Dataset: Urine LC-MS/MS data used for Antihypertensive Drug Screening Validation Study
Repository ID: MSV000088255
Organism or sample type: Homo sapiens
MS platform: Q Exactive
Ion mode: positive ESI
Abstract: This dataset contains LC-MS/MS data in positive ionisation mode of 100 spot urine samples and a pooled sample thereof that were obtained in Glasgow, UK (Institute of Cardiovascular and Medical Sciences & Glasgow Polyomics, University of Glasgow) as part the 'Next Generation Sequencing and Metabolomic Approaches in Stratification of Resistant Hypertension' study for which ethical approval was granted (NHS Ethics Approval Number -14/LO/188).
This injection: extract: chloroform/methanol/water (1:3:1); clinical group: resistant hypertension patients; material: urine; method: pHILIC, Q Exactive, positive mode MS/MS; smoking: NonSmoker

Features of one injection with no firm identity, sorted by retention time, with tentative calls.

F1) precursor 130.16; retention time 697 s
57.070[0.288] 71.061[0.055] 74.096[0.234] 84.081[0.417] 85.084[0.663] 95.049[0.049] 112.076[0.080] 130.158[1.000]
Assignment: By mass alone: 74.096 C4H12N+, 57.070 C4H9+.

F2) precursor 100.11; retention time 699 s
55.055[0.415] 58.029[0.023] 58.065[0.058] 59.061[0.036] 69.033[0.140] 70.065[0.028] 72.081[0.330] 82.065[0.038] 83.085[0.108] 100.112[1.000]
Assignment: By mass alone: 83.085 C6H11+, 72.081 C4H10N+, 70.065 C4H8N+.

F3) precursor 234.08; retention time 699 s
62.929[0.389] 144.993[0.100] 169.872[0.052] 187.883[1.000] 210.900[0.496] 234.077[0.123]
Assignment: Likely inorganic or metal-containing ion. Confidence 0.80.

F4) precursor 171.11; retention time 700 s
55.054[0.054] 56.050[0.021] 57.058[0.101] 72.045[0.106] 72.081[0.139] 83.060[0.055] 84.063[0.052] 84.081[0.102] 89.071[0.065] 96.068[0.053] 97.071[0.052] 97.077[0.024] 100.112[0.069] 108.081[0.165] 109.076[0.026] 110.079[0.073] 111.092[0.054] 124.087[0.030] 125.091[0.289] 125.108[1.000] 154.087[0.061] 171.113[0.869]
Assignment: By mass alone: 89.071 C3H9N2O+, 72.081 C4H10N+.

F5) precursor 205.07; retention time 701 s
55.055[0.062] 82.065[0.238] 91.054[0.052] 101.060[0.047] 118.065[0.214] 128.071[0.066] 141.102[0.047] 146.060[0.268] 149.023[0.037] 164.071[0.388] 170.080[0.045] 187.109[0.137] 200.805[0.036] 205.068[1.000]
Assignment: By mass alone: 101.060 C5H9O2+, 91.054 C7H7+, 82.065 C5H8N+, 55.055 C4H7+.

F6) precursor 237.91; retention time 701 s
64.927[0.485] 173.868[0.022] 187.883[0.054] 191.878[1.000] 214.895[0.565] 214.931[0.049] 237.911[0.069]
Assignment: Likely inorganic or metal-containing ion. Confidence 0.80.

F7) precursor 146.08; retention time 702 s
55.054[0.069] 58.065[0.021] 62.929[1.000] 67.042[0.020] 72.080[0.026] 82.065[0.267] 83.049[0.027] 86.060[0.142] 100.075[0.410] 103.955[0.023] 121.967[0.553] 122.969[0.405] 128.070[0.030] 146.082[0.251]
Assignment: By mass alone: 100.075 C5H10NO+, 86.060 C4H8NO+, 82.065 C5H8N+, 55.054 C4H7+.

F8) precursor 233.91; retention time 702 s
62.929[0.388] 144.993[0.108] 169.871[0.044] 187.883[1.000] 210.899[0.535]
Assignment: Likely inorganic or metal-containing ion. Confidence 0.80.

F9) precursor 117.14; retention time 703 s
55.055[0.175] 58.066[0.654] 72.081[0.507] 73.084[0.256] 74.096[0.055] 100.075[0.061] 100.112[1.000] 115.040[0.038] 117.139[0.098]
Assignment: By mass alone: 100.112 C6H14N+, 74.096 C4H12N+, 72.081 C4H10N+, 58.066 C3H8N+.

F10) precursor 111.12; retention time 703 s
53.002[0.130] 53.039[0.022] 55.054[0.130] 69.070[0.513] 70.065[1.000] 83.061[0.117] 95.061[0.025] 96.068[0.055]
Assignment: Not annotated.

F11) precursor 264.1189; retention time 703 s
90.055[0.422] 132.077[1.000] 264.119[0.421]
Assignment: By mass alone: 90.055 C3H8NO2+.

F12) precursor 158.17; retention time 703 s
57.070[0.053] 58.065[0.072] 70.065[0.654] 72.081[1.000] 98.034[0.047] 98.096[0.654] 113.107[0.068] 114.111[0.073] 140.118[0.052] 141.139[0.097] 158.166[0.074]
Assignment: Unassigned.

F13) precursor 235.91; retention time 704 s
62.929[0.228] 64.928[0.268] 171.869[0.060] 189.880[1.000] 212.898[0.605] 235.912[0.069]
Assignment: Likely inorganic or metal-containing ion. Confidence 0.80.

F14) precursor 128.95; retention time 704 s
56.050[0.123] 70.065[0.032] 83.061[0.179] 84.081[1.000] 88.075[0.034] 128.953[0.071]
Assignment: Unknown.

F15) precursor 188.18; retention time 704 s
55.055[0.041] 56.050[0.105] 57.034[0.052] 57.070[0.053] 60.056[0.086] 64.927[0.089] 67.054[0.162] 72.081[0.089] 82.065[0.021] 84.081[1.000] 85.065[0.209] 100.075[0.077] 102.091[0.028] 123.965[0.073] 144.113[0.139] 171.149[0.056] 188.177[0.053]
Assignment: Unknown.

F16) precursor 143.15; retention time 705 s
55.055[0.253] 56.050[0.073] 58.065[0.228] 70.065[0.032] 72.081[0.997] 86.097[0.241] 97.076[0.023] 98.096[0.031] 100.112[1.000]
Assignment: The ion at 72.081 would be the monomer if this is a proton-bound dimer.

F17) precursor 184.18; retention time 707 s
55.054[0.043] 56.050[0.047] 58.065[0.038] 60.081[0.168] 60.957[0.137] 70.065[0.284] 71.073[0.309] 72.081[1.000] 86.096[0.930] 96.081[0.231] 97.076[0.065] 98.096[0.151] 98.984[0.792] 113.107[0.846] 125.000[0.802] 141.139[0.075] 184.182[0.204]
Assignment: By mass alone: 141.139 C8H17N2+, 113.107 C6H13N2+, 98.096 C6H12N+, 97.076 C5H9N2+, 96.081 C6H10N+, 86.096 C5H12N+, 72.081 C4H10N+, 70.065 C4H8N+, 60.081 C3H10N+. Often a marker: 70.065 (proline immonium); isomers are possible.

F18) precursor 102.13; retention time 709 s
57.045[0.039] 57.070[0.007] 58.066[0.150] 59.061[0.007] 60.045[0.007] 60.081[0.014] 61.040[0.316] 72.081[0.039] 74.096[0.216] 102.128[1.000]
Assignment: By mass alone: 58.066 C3H8N+.

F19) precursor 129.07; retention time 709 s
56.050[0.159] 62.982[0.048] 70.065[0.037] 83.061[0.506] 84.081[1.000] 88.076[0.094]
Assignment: No confident match or formula.

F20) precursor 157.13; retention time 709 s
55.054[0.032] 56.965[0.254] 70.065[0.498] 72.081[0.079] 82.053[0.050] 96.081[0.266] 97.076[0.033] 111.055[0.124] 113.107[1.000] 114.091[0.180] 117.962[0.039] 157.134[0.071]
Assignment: By mass alone: 113.107 C6H13N2+.

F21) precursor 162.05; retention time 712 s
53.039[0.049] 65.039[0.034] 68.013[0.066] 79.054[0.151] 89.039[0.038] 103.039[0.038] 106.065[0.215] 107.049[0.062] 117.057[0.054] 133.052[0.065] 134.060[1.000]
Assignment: No annotation.

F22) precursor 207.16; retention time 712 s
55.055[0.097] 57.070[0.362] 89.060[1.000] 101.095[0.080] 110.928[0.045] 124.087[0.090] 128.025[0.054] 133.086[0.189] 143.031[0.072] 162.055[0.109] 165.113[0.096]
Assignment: By mass alone: 165.113 C8H13N4+, 133.086 C6H13O3+, 124.087 C6H10N3+, 89.060 C4H9O2+, 57.070 C4H9+. Often a marker: 133.086 (polyethylene glycol unit), 89.060 (polyethylene glycol unit); isomers are possible.
